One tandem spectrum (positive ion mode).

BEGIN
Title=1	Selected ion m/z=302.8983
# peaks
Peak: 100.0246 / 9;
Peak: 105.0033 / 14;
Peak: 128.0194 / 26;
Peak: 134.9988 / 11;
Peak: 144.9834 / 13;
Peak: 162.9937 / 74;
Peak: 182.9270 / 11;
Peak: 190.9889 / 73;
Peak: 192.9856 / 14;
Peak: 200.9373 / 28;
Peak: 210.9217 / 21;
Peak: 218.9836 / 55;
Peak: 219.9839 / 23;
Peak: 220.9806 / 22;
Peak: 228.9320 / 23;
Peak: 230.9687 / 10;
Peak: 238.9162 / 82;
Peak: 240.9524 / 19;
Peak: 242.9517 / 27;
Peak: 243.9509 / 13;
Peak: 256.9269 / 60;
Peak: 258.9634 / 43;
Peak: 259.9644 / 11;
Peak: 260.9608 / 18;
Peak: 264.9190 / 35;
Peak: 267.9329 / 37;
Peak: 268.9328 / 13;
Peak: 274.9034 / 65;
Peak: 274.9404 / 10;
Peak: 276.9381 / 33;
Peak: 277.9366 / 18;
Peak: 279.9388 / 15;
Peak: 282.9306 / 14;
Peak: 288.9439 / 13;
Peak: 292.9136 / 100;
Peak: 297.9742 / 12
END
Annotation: Likely inorganic or metal-containing ion. Estimated probability 0.65. Observed at 33 s.

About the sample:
Source given for the study: environmental samples
Mass spectrometer: Q Exactive
Depth (m): 10
Material: seawater dissolved organic matter
Method: C18 reverse phase, Q Exactive
Extract: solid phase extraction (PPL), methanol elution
Setting: reef
Project: DOM samples from Aruba 2019
